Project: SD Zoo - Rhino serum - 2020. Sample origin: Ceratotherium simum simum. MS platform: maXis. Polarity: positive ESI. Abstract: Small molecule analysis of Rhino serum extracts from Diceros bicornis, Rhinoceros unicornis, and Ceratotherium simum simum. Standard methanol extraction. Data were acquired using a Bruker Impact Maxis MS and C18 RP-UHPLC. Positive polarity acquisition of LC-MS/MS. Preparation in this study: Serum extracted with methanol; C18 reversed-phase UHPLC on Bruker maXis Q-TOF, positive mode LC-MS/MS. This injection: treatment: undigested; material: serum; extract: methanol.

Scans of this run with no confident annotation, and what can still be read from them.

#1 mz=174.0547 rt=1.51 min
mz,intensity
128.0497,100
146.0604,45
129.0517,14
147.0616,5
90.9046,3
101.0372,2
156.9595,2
[M+H]+ of C10H7NO2; best candidate, uncertain: 2-quinolinecarboxylic acid, O=C(O)c1ccc2ccccc2n1. (p = 0.64).
Peak assignments: 128.0497 C9H6N+ (CH2O2 lost); 146.0604 C9H8NO+ (CO lost)
Possible structures for C10H7NO2 [M+H]+ (probability): 2-quinolinecarboxylic acid, O=C(O)c1ccc2ccccc2n1 64%; other 36%

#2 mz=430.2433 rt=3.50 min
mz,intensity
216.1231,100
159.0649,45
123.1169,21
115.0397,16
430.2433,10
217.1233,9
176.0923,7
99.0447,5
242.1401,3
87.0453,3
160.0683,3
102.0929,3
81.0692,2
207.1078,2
[M+H]+ of C21H35NO8, probably COC(=O)CCC(=O)OCCN1C(C)(C)CC(OC(=O)CCC(=O)OC)CC1(C)C. Likely class: Carboxylic acids and derivatives. (p = 0.78).
Peak assignments: 99.0447 C5H7O2+; 115.0397 C5H7O3+; 123.1169 C9H15+; 159.0649 C7H11O4+; 176.0923 C7H14NO4+; 216.1231 C10H18NO4+; 217.1233 C14H17O2+; 430.2433 C21H36NO8+ (precursor)
Possible structures for C21H35NO8 [M+H]+ (probability): COC(=O)CCC(=O)OCCN1C(C)(C)CC(OC(=O)CCC(=O)OC)CC1(C)C 78%; other 22%

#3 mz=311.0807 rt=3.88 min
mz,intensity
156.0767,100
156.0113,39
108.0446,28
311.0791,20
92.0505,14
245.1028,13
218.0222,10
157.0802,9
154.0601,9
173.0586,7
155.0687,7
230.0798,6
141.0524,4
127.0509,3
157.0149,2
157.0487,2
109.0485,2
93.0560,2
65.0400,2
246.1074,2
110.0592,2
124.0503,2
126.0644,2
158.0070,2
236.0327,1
[M+H]+ of C12H14N4O4S, probably Sulfadimethoxine, COc1cc(NS(=O)(=O)c2ccc(N)cc2)nc(OC)n1. (p = 0.79).
Peak assignments: 92.0505 C6H6N+; 108.0446 C6H6NO+; 154.0601 C6H8N3O2+; 156.0113 C6H6NO2S+; 156.0767 C6H10N3O2+; 218.0222 C6H8N3O4S+ (C6H7N lost); 245.1028 C12H13N4O2+ (H2O2S lost); 311.0791 C12H15N4O4S+ (precursor)
Possible structures for C12H14N4O4S [M+H]+ (probability): Sulfadimethoxine, COc1cc(NS(=O)(=O)c2ccc(N)cc2)nc(OC)n1 79%; sulphamoprine, COc1cc(OC)nc(NS(=O)(=O)c2ccc(N)cc2)n1 9%; Sulfadoxine, COc1ncnc(NS(=O)(=O)c2ccc(N)cc2)c1OC 5%; other 7%

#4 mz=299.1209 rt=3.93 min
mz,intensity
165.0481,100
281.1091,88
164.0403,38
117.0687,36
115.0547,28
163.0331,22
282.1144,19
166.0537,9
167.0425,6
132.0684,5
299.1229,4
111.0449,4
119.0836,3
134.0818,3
[M+H]+ of C17H18N2OS; best candidate, uncertain: Cc1ccc2nc(SCC(C)(O)c3ccccc3)[nH]c2c1. Likely class: Benzimidazoles. (p = 0.64).
Peak assignments: 115.0547 C9H7+; 163.0331 C8H7N2S+; 164.0403 C8H8N2S+•; 165.0481 C8H9N2S+; 281.1091 C17H17N2S+ (H2O lost); 299.1229 C17H19N2OS+ (precursor)
Possible structures for C17H18N2OS [M+H]+ (probability): Cc1ccc2nc(SCC(C)(O)c3ccccc3)[nH]c2c1 64%; other 36%

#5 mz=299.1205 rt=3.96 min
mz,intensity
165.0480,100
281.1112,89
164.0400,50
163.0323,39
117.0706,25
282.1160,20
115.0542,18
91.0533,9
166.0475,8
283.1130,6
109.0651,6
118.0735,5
[M+H]+ of C17H18N2OS; best candidate, uncertain: Cc1ccc2nc(SCC(C)(O)c3ccccc3)[nH]c2c1. Likely class: Benzimidazoles. (p = 0.64).
Peak assignments: 91.0533 C7H7+; 109.0651 C7H9O+; 115.0542 C9H7+; 117.0706 C9H9+; 163.0323 C8H7N2S+; 164.0400 C8H8N2S+•; 165.0480 C8H9N2S+; 281.1112 C17H17N2S+ (H2O lost)
Possible structures for C17H18N2OS [M+H]+ (probability): Cc1ccc2nc(SCC(C)(O)c3ccccc3)[nH]c2c1 64%; other 36%

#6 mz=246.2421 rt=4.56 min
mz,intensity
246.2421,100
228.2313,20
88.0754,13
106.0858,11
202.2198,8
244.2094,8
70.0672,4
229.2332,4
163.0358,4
Composition C14H32NO2+; not identified further. This scan alone may not settle the call. (p = 0.96).
Peak assignments: 228.2313 C14H30NO+ (H2O lost); 246.2421 C14H32NO2+ (precursor)

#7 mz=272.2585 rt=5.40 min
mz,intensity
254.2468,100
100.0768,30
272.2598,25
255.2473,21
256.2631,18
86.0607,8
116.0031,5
Ion C16H34NO2+, likely [M+H]+ of C16H33NO2; structure open. (p = 0.80).
Peak assignments: 86.0607 C4H8NO+; 254.2468 C16H32NO+ (H2O lost); 272.2598 C16H34NO2+ (precursor)
Possible structures for C16H33NO2 [M+H]+ (probability): CCCCCCCCCCCCN1CCOC(O)C1 (in silico) 11%; other 89%

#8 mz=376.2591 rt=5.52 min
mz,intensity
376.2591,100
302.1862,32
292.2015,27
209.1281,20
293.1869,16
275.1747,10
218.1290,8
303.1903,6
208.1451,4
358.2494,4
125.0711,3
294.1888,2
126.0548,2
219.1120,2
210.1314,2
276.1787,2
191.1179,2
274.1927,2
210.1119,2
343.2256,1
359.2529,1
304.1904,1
[M+H]+ of C21H33N3O3, probably CC(C)(C)C(=O)Nc1cc(NC(=O)C(C)(C)C)cc(NC(=O)C(C)(C)C)c1. Likely class: Benzene and substituted derivatives. (p = 0.71).
Peak assignments: 125.0711 C6H9N2O+; 126.0548 C6H8NO2+; 191.1179 C11H15N2O+; 208.1451 C11H18N3O+; 209.1281 C11H17N2O2+; 210.1119 C11H16NO3+; 218.1290 C12H16N3O+; 219.1120 C12H15N2O2+; 275.1747 C16H23N2O2+; 292.2015 C16H26N3O2+ (C5H8O lost); 293.1869 C16H25N2O3+ (C5H9N lost); 302.1862 C17H24N3O2+ (C4H10O lost); 358.2494 C21H32N3O2+ (H2O lost); 376.2591 C21H34N3O3+ (precursor)
Possible structures for C21H33N3O3 [M+H]+ (probability): CC(C)(C)C(=O)Nc1cc(NC(=O)C(C)(C)C)cc(NC(=O)C(C)(C)C)c1 71%; other 29%

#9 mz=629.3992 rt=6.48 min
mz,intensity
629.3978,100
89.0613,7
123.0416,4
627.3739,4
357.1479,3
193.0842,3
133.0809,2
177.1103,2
Best ion formula, uncertain: C35H58NaO8+. This scan alone may not settle the call.

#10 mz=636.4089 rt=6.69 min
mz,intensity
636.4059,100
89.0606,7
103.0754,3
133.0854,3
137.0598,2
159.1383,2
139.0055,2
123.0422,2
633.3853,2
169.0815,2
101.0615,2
Low-mass fragments fit 159.1383 C9H19O2+, 89.0606 C4H9O2+. No formula scored well. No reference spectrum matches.

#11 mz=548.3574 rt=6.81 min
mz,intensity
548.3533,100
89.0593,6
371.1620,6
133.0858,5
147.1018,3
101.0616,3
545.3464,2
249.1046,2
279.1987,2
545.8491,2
Best ion formula, uncertain: C24H55NO10P+. This scan alone may not settle the call. (p = 0.68).
Peak assignments: 89.0593 C4H9O2+; 133.0858 C6H13O3+; 147.1018 C7H15O3+; 279.1987 C20H25N+•; 548.3533 C24H55NO10P+ (precursor)

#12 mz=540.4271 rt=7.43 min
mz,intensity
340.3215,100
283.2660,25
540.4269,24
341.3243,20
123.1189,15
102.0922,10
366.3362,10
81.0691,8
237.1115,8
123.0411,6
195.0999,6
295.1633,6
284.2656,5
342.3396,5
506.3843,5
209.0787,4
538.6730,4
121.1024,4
Ion C31H58NO6+, likely [M+H]+ of C31H57NO6; structure open. Likely class: Fatty Acyls. (p = 0.79).
Peak assignments: 81.0691 C6H9+; 102.0922 C5H12NO+; 237.1115 C13H17O4+; 340.3215 C21H42NO2+; 366.3362 C23H44NO2+; 506.3843 C30H52NO5+ (CH6O lost); 540.4269 C31H58NO6+ (precursor)
Possible structures for C31H57NO6 [M+H]+ (probability): CCCCCCCCCCCCCCCC(=O)OCCN1C(C)(C)CC(OC(=O)CCC(=O)O)CC1(C)C (in silico) 23%; other 77%

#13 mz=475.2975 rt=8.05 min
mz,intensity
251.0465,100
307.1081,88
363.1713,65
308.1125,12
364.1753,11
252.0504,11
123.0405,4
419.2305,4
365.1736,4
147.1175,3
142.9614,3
Ion C28H44O4P+, likely [M+H]+ of C28H43O4P; structure open. (p = 0.90).
Peak assignments: 251.0465 C12H12O4P+; 307.1081 C16H20O4P+; 363.1713 C20H28O4P+
Possible structures for C28H43O4P [M+H]+ (probability): bis(2,4-ditert-butylphenyl) hydrogen phosphate, CC(C)(C)c1ccc(OP(=O)(O)Oc2ccc(C(C)(C)C)cc2C(C)(C)C)c(C(C)(C)C)c1 30%; bis(2,6-ditert-butylphenyl) hydrogen phosphate, CC(C)(C)c1cccc(C(C)(C)C)c1OP(=O)(O)Oc1c(C(C)(C)C)cccc1C(C)(C)C 7%; CC(C)(C)CC(C)(C)c1ccc(OP(=O)(O)Oc2ccc(C(C)(C)CC(C)(C)C)cc2)cc1 4%; bis(3,5-ditert-butylphenyl) hydrogen phosphate, CC(C)(C)c1cc(OP(=O)(O)Oc2cc(C(C)(C)C)cc(C(C)(C)C)c2)cc(C(C)(C)C)c1 3%; other 56%

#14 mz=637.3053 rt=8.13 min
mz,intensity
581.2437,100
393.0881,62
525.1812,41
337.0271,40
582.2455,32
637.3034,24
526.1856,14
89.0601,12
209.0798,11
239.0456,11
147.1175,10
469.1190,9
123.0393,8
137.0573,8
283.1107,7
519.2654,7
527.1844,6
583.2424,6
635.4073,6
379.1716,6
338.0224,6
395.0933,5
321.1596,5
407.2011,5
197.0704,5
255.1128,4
Best ion formula, uncertain: C33H51O8P2+. (p = 0.58).
Peak assignments: 147.1175 C11H15+; 209.0798 C11H13O4+; 255.1128 C13H20O3P+; 393.0881 C15H23O8P2+; 469.1190 C21H27O8P2+; 525.1812 C25H35O8P2+; 581.2437 C29H43O8P2+ (C4H8 lost); 637.3034 C33H51O8P2+ (precursor)
Possible structures for C33H50O8P2 [M+H]+ (probability): CC(C)(C)c1ccc(OP2(=O)OCC3(CO2)COP(=O)(Oc2ccc(C(C)(C)C)cc2C(C)(C)C)OC3)c(C(C)(C)C)c1 47%; other 53%

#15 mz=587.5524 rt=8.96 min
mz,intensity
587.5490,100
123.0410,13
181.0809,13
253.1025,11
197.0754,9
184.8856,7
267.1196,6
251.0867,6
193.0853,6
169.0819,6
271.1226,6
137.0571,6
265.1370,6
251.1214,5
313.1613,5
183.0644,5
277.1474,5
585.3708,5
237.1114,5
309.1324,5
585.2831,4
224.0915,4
Best ion formula, uncertain: C36H72N2NaO2+. Another ion of the same compound would help confirm this.

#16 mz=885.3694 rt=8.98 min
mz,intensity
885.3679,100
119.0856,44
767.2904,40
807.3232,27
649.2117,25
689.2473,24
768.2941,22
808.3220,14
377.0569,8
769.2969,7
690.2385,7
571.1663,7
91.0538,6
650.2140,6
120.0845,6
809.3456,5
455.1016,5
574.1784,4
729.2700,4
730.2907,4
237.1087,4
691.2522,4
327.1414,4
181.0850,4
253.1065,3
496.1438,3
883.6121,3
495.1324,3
[M+H]+ of C53H58O8P2; best candidate, uncertain: CC(C)(c1ccccc1)c1ccc(OP2(=O)OCC3(CO2)COP(=O)(Oc2ccc(C(C)(C)c4ccccc4)cc2C(C)(C)c2ccccc2)OC3)c(C(C)(C)c2ccccc2)c1. (p = 0.53).
Peak assignments: 91.0538 C7H7+; 119.0856 C9H11+; 181.0850 C10H13O3+; 253.1065 C13H17O5+; 689.2473 C45H38O5P+; 729.2700 C41H47O8P2+; 807.3232 C47H53O8P2+ (C6H6 lost); 885.3679 C53H59O8P2+ (precursor)
Possible structures for C53H58O8P2 [M+H]+ (probability): CC(C)(c1ccccc1)c1ccc(OP2(=O)OCC3(CO2)COP(=O)(Oc2ccc(C(C)(C)c4ccccc4)cc2C(C)(C)c2ccccc2)OC3)c(C(C)(C)c2ccccc2)c1 53%; other 47%

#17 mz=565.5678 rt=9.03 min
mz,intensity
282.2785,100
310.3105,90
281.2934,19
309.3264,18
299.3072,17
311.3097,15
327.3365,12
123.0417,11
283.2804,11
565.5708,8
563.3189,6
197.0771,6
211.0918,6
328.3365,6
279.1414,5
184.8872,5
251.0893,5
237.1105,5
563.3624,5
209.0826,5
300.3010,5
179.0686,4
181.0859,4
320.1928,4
Likely N-[2-(hexadecanoylamino)ethyl]octadecanamide, CCCCCCCCCCCCCCCCCC(=O)NCCNC(=O)CCCCCCCCCCCCCCC or a close isomer (C36H72N2O2, [M+H]+). (p = 0.72).
Peak assignments: 281.2934 C18H37N2+; 282.2785 C18H36NO+; 299.3072 C18H39N2O+; 309.3264 C20H41N2+; 310.3105 C20H40NO+; 327.3365 C20H43N2O+; 565.5708 C36H73N2O2+ (precursor)
Possible structures for C36H72N2O2 [M+H]+ (probability): N-[2-(hexadecanoylamino)ethyl]octadecanamide, CCCCCCCCCCCCCCCCCC(=O)NCCNC(=O)CCCCCCCCCCCCCCC 72%; other 28%

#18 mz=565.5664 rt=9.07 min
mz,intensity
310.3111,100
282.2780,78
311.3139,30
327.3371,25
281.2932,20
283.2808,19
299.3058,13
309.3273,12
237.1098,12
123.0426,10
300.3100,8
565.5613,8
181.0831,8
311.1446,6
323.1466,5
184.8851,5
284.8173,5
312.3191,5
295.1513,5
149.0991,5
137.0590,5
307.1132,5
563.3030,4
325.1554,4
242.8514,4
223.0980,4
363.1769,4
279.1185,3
Likely N-[2-(hexadecanoylamino)ethyl]octadecanamide, CCCCCCCCCCCCCCCCCC(=O)NCCNC(=O)CCCCCCCCCCCCCCC or a close isomer (C36H72N2O2, [M+H]+). Likely class: Fatty Acyls. This scan alone may not settle the call. (p = 0.73).
Peak assignments: 137.0590 C8H9O2+; 281.2932 C18H37N2+; 282.2780 C18H36NO+; 299.3058 C18H39N2O+; 309.3273 C20H41N2+; 310.3111 C20H40NO+; 327.3371 C20H43N2O+; 565.5613 C36H73N2O2+ (precursor)
Possible structures for C36H72N2O2 [M+H]+ (probability): N-[2-(hexadecanoylamino)ethyl]octadecanamide, CCCCCCCCCCCCCCCCCC(=O)NCCNC(=O)CCCCCCCCCCCCCCC 73%; other 27%

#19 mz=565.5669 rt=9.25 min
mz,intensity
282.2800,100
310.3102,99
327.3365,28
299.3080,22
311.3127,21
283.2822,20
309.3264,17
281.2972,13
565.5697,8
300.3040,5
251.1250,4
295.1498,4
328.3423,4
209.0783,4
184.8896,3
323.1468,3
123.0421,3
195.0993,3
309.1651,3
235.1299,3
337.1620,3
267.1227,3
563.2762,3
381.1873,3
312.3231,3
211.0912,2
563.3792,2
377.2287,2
Likely N-[2-(hexadecanoylamino)ethyl]octadecanamide, CCCCCCCCCCCCCCCCCC(=O)NCCNC(=O)CCCCCCCCCCCCCCC or a close isomer (C36H72N2O2, [M+H]+). (p = 0.72).
Peak assignments: 282.2800 C18H36NO+; 309.3264 C20H41N2+; 310.3102 C20H40NO+; 327.3365 C20H43N2O+; 565.5697 C36H73N2O2+ (precursor)
Possible structures for C36H72N2O2 [M+H]+ (probability): N-[2-(hexadecanoylamino)ethyl]octadecanamide, CCCCCCCCCCCCCCCCCC(=O)NCCNC(=O)CCCCCCCCCCCCCCC 72%; other 28%
